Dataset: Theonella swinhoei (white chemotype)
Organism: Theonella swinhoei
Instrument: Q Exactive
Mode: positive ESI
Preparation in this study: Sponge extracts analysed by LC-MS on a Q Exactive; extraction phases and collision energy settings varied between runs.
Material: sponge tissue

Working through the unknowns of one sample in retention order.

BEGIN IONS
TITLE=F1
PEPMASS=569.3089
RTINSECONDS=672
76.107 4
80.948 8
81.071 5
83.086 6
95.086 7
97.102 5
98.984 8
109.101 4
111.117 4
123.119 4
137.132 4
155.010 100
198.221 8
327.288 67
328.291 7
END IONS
Low-mass fragments fit 95.086 C7H11+, 83.086 C6H11+, 81.071 C6H9+. Formula: undetermined. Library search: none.

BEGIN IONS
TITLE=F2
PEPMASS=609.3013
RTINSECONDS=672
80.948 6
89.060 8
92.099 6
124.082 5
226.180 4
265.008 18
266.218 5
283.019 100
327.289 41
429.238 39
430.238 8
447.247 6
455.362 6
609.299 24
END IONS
Low-mass fragments fit 89.060 C4H9O2+. Formula: undetermined. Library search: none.

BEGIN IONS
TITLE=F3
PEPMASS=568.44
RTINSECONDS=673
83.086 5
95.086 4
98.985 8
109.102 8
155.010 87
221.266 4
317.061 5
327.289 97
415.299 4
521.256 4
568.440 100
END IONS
Low-mass fragments fit 109.102 C8H13+, 83.086 C6H11+. Formula: undetermined. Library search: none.

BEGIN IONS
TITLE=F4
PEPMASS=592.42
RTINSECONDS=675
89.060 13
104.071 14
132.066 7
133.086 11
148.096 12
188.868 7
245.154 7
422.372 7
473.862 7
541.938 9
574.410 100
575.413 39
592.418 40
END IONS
Low-mass fragments fit 133.086 C6H13O3+, 132.066 C5H10NO3+, 104.071 C4H10NO2+, 89.060 C4H9O2+. Formula: undetermined. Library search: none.

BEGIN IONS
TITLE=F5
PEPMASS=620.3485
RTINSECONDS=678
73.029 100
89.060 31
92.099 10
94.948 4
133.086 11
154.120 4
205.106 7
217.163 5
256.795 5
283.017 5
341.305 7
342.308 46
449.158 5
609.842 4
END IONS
Low-mass fragments fit 133.086 C6H13O3+, 89.060 C4H9O2+, 73.029 C3H5O2+. Possible markers: 89.060 (polyethylene glycol unit). Formula: undetermined. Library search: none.

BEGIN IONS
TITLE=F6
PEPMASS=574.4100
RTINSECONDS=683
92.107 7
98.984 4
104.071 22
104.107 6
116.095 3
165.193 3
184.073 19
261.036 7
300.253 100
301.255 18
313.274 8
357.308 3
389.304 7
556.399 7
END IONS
Low-mass fragments fit 104.107 C5H14NO+, 104.071 C4H10NO2+. Formula: undetermined. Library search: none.

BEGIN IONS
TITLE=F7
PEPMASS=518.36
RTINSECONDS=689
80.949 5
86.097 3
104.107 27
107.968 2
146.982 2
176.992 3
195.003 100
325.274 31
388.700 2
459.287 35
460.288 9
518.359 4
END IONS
Low-mass fragments fit 104.107 C5H14NO+. Possible markers: 104.107 (choline). Formula: undetermined. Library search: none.

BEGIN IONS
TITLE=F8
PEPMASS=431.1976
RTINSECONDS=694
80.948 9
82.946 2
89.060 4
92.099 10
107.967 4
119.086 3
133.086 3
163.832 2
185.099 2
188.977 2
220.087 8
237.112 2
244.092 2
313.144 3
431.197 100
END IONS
Low-mass fragments fit 133.086 C6H13O3+, 119.086 C9H11+, 89.060 C4H9O2+. Possible markers: 133.086 (polyethylene glycol unit), 89.060 (polyethylene glycol unit). Formula: undetermined. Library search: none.

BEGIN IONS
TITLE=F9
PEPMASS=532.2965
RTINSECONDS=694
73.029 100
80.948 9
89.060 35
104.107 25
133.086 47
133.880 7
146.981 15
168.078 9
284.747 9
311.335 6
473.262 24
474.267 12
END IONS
Low-mass fragments fit 133.086 C6H13O3+, 104.107 C5H14NO+, 89.060 C4H9O2+, 73.029 C3H5O2+. Possible markers: 133.086 (polyethylene glycol unit), 104.107 (choline), 89.060 (polyethylene glycol unit). Formula: undetermined. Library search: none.

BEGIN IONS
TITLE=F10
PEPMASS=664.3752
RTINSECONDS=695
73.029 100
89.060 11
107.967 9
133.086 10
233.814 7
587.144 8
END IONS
Low-mass fragments fit 133.086 C6H13O3+, 89.060 C4H9O2+, 73.029 C3H5O2+. Formula: undetermined. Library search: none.

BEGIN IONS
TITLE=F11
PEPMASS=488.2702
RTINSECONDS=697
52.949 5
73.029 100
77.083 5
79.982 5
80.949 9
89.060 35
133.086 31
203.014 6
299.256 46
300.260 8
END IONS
Low-mass fragments fit 133.086 C6H13O3+, 89.060 C4H9O2+, 73.029 C3H5O2+. Possible markers: 133.086 (polyethylene glycol unit), 89.060 (polyethylene glycol unit). Formula: undetermined. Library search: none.

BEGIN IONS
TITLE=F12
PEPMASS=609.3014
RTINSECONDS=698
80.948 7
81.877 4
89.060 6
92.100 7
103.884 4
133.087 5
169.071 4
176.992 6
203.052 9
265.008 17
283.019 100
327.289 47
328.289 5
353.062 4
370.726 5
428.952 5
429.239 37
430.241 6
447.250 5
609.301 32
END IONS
Low-mass fragments fit 133.087 C6H13O3+, 89.060 C4H9O2+. Formula: undetermined. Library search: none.

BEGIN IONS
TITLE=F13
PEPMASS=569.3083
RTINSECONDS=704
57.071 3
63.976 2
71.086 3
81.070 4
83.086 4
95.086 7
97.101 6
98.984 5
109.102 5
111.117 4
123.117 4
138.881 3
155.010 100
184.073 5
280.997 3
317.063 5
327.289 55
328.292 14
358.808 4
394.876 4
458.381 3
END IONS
Low-mass fragments fit 97.101 C7H13+, 95.086 C7H11+. Formula: undetermined. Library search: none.

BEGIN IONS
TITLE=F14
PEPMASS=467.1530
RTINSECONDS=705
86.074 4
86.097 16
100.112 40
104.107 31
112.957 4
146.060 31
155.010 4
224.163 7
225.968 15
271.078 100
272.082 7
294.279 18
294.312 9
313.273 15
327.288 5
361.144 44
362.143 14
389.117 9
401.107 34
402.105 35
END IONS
Low-mass fragments fit 104.107 C5H14NO+, 100.112 C6H14N+, 86.097 C5H12N+. Possible markers: 104.107 (choline), 86.097 (leucine or isoleucine immonium). Formula: undetermined. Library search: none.

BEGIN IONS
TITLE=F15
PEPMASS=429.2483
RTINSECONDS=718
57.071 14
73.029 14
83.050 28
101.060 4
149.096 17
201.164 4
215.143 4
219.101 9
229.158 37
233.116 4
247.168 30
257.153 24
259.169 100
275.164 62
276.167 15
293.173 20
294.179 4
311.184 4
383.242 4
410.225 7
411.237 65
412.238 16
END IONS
Low-mass fragments fit 83.050 C5H7O+, 73.029 C3H5O2+. Formula: undetermined. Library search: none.

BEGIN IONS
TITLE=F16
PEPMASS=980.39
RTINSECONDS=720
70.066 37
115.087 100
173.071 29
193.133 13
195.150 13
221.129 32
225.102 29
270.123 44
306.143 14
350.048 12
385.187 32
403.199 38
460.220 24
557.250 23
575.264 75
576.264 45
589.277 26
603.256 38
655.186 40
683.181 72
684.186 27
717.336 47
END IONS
Low-mass fragments fit 115.087 C5H11N2O+, 70.066 C4H8N+. Possible markers: 70.066 (proline immonium). Formula: undetermined. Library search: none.

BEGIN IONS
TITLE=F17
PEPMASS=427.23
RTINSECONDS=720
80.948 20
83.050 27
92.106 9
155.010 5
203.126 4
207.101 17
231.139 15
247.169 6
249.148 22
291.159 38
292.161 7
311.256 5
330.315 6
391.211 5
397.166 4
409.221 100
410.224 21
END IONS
Low-mass fragments fit 83.050 C5H7O+. Formula: undetermined. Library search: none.

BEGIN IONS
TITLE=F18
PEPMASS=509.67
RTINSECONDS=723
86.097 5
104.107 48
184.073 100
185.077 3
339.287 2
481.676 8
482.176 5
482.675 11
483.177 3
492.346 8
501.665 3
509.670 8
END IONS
Low-mass fragments fit 104.107 C5H14NO+, 86.097 C5H12N+. Possible markers: 104.107 (choline). Formula: undetermined. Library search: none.

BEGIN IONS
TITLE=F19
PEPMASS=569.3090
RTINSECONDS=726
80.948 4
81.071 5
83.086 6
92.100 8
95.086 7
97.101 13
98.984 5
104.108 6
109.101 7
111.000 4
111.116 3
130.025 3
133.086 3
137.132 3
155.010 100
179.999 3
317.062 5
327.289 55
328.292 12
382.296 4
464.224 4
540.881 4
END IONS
Low-mass fragments fit 109.101 C8H13+, 104.108 C5H14NO+, 97.101 C7H13+, 95.086 C7H11+, 83.086 C6H11+, 81.071 C6H9+. Formula: undetermined. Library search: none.

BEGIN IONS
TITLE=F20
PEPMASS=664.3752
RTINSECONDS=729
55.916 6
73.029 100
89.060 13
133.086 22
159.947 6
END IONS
Low-mass fragments fit 133.086 C6H13O3+, 89.060 C4H9O2+, 73.029 C3H5O2+. Possible markers: 133.086 (polyethylene glycol unit). Formula: undetermined. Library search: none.

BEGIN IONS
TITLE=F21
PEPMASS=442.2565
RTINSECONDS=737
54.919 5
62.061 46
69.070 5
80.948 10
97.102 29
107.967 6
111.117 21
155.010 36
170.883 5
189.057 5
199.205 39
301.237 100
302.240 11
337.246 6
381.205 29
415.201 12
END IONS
Low-mass fragments fit 111.117 C8H15+, 97.102 C7H13+, 62.061 C2H8NO+. Formula: undetermined. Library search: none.

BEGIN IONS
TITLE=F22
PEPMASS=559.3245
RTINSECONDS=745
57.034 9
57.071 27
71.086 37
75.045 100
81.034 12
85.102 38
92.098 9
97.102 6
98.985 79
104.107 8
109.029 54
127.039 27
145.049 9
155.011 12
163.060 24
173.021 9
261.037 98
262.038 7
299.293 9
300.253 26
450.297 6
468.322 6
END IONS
Low-mass fragments fit 127.039 C6H7O3+, 109.029 C6H5O2+, 104.107 C5H14NO+, 97.102 C7H13+, 85.102 C6H13+, 81.034 C5H5O+, 75.045 C3H7O2+, 71.086 C5H11+, 57.071 C4H9+. Formula: undetermined. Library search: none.
